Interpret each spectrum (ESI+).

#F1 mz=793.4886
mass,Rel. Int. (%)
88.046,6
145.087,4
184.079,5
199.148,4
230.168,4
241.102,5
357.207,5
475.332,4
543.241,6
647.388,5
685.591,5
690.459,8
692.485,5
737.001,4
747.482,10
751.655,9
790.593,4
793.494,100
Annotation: Ion formula probably C38H74NaO15+. Another ion of the same compound would help confirm this. RT = 6.6 min

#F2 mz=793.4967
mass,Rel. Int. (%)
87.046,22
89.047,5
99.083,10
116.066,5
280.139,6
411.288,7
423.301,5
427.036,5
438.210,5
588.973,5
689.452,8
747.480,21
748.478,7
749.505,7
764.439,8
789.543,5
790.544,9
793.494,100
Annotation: Ion formula probably C38H74NaO15+. Another ion of the same compound would help confirm this. RT = 6.7 min

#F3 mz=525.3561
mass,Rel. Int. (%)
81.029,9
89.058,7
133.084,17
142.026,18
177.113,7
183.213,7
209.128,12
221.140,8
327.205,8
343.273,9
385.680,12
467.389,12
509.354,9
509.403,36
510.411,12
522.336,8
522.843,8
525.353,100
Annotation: Ion formula probably C33H49O5+. This scan alone may not settle the call. RT = 6.8 min

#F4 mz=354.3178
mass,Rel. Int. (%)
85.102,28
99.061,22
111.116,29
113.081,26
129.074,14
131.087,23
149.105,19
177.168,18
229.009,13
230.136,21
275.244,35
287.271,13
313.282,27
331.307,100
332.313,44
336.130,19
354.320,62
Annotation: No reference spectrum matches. Formula: undetermined. Small ions: 113.081 C4H9N4+, 111.116 C8H15+. RT = 6.8 min

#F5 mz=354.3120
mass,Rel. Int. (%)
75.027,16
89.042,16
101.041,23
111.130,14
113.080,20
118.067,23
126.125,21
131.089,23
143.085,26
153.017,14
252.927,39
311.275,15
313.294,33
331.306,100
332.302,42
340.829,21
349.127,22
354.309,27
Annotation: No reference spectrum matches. Formula: undetermined. Small ions: 143.085 C11H11+. RT = 6.9 min

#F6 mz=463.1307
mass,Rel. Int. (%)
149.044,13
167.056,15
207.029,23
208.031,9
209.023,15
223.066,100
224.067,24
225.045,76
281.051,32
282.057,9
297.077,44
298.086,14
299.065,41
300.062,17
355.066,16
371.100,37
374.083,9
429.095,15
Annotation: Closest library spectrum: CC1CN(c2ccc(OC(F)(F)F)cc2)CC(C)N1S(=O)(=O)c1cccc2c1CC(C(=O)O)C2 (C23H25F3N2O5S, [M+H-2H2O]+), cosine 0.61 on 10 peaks; too weak to name it. Formula: undetermined. RT = 7.0 min

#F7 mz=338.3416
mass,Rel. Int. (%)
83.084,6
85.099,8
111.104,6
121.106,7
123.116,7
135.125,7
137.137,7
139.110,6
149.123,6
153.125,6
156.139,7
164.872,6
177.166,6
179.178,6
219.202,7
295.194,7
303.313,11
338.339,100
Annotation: Ion formula probably C22H44NO+. RT = 7.1 min

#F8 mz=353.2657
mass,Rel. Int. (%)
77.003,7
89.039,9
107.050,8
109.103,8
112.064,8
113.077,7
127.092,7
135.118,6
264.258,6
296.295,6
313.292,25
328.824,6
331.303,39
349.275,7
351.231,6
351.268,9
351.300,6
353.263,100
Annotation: Ion formula C19H38NaO4+; adduct and structure open. Another ion of the same compound would help confirm this. RT = 7.2 min

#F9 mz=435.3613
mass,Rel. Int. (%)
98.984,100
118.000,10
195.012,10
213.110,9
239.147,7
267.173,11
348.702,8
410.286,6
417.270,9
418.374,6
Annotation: [M+H]+ of C24H51O4P; best candidate, uncertain: Tris(2-ethylhexyl)phosphate, CCCCC(CC)COP(=O)(OCC(CC)CCCC)OCC(CC)CCCC. Likely class: Organic phosphoric acids and derivatives. (p = 0.53). RT = 7.3 min.
Ranked candidates for C24H51O4P [M+H]+: 53% Tris(2-ethylhexyl)phosphate, CCCCC(CC)COP(=O)(OCC(CC)CCCC)OCC(CC)CCCC; 3% didodecyl hydrogen phosphate, CCCCCCCCCCCCOP(=O)(O)OCCCCCCCCCCCC; 44% other
Assigned peaks: 98.984 = H4O4P+; 267.173 = C12H28O4P+

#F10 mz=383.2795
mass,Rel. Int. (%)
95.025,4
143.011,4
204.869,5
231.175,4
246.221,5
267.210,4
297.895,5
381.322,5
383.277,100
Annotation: Ion formula probably C22H39O5+. This scan alone may not settle the call. RT = 7.4 min

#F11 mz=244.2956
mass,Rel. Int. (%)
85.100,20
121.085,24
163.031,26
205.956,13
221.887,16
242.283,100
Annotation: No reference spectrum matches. Formula: undetermined. RT = 7.6 min

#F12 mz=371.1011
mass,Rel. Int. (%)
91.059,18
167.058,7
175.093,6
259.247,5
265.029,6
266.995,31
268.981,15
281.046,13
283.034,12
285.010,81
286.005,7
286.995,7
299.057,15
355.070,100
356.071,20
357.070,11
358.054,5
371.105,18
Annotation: Reads as siloxane background ion. (p = 0.95). RT = 7.6 min

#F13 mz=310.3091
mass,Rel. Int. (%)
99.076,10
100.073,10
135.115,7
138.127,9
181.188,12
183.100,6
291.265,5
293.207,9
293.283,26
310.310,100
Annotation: A weak lead: FA 20:1 amide, C20H39NO, [M+H]+. RT = 7.8 min

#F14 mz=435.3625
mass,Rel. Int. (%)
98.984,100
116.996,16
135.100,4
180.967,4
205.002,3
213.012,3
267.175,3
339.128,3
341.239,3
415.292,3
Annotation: [M+H]+ of C24H51O4P; best candidate, uncertain: Tris(2-ethylhexyl)phosphate, CCCCC(CC)COP(=O)(OCC(CC)CCCC)OCC(CC)CCCC. Likely class: Organic phosphoric acids and derivatives. (p = 0.68). RT = 7.8 min.
Ranked candidates for C24H51O4P [M+H]+: 68% Tris(2-ethylhexyl)phosphate, CCCCC(CC)COP(=O)(OCC(CC)CCCC)OCC(CC)CCCC; 5% dodecyl dihexyl phosphate, CCCCCCCCCCCCOP(=O)(OCCCCCC)OCCCCCC; 27% other
Assigned peaks: 98.984 = H4O4P+

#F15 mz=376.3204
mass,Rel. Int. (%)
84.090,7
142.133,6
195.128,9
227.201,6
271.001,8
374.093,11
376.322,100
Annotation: Ion formula C24H42NO2+; adduct and structure open. This scan alone may not settle the call. RT = 7.9 min

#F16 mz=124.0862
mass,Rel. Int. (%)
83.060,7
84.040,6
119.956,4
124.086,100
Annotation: Ion formula C6H10N3+; adduct and structure open. This scan alone may not settle the call. RT = 8.0 min

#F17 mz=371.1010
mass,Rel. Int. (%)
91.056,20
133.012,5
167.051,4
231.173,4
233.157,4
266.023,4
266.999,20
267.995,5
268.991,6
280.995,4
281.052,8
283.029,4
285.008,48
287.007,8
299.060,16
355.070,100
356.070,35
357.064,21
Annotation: Reads as siloxane background ion. (p = 0.95). RT = 8.1 min

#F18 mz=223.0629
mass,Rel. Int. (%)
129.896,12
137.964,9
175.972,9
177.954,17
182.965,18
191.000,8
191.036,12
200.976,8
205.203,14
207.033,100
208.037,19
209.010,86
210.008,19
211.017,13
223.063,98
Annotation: Reads as siloxane background ion. (p = 0.95). RT = 8.1 min

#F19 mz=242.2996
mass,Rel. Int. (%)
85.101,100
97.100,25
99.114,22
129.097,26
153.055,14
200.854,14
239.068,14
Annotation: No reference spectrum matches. Formula: undetermined. RT = 8.2 min

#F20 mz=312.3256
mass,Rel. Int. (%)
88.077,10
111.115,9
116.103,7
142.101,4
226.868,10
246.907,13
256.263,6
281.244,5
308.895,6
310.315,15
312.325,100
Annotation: Ion formula probably C20H42NO+. RT = 8.3 min

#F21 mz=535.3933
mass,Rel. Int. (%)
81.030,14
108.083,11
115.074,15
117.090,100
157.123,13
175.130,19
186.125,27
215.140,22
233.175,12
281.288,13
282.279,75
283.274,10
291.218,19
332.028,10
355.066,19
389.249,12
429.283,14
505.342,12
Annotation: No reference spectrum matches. Formula: undetermined. Small ions: 157.123 C9H17O2+. RT = 8.6 min

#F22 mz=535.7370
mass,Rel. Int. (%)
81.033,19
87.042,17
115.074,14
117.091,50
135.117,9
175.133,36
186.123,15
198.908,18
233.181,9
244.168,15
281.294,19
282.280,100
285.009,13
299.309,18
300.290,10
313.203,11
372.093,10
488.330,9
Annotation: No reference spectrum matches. Formula: undetermined. Small ions: 135.117 C10H15+, 117.091 C6H13O2+. RT = 8.7 min

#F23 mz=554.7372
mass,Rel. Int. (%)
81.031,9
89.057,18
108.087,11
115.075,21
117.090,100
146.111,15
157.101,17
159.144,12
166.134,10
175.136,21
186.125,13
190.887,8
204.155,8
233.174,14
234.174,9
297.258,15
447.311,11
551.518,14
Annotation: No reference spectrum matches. Formula: undetermined. Small ions: 157.101 C12H13+. RT = 8.8 min

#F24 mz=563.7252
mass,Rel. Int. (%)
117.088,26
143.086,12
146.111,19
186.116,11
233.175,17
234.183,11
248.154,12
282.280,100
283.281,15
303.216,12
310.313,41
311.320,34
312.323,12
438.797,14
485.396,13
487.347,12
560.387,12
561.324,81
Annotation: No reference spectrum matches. Formula: undetermined. Small ions: 143.086 C11H11+. RT = 8.8 min

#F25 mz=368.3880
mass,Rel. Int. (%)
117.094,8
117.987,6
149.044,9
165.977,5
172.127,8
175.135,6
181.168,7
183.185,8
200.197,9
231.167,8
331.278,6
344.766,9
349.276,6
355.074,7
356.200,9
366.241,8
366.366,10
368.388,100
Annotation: Ion formula probably C24H50NO+. This scan alone may not settle the call. RT = 8.8 min

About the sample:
Acquired on: maXis
Study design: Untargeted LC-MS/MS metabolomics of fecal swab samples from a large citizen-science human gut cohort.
Run details: run type: blank
Project: AmericanGut3K dataset
